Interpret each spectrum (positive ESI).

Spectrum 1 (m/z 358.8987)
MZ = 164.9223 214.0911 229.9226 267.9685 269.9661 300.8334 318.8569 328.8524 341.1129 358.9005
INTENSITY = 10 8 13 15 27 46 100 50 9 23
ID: Reads as inorganic or metal-containing ion. RT 2.2 min.

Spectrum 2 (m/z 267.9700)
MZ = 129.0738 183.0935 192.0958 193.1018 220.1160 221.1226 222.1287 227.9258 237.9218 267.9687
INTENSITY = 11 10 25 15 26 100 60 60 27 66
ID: Reads as inorganic or metal-containing ion. A better scan would help confirm this. RT 2.2 min.

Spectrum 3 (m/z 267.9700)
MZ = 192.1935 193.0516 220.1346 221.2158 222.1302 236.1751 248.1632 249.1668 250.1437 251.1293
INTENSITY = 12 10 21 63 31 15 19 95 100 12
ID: Reads as inorganic or metal-containing ion. A better scan would help confirm this. RT 2.2 min.

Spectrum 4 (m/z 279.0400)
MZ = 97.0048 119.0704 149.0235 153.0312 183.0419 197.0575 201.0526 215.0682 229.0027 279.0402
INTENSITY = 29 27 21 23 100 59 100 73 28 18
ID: Candidate ion formulas, none certain: C6H17O8P2+ (93% of fragment height). Fragments with one fitting formula: 119.0704 C5H11O3+. RT 2.3 min.

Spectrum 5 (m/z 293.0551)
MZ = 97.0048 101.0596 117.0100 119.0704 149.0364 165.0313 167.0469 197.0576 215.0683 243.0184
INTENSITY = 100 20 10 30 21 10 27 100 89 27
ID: Reads as inorganic or metal-containing ion. A better scan would help confirm this. RT 2.3 min.

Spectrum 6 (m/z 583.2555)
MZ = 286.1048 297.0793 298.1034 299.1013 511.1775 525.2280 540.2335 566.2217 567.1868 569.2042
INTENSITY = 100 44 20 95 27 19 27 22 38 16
annotation = [C14H14N4O3+•] [C20H11NO2+•] [C12H16N3O6+] [C16H15N2O4+] - - - - - -
ID: Tentative composition C33H35N4O6+. A better scan would help confirm this. RT 2.3 min.

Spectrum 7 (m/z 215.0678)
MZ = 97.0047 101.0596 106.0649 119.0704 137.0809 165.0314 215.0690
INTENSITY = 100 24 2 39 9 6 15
annotation = [CH6O3P+] [C5H9O2+] - [C5H11O3+ (loss of CH5O3P)] - [C5H10O4P+ (loss of CH6O2)] [precursor]
ID: Tentative composition C6H16O6P+. Class: Organic phosphonic acids and derivatives. RT 2.4 min.

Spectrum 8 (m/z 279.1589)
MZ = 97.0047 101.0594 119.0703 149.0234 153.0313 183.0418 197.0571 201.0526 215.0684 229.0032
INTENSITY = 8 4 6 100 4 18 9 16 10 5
annotation = - [C5H9O2+] [C5H11O3+] [C8H5O3+] - - - - - -
ID: Tentative composition C16H23O4+. Class: Benzene and substituted derivatives. RT 2.4 min.
Ranked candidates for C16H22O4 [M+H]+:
Dibutyl phthalate, CCCCOC(=O)c1ccccc1C(=O)OCCCC (0.30)
Diisobutyl phthalate, CC(C)COC(=O)c1ccccc1C(=O)OCC(C)C (0.06)
other (0.64)

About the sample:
MS platform: LTQ Velos ETD
Run type: pooled QC
Method: LC-MS/MS lipidomics, positive mode
Data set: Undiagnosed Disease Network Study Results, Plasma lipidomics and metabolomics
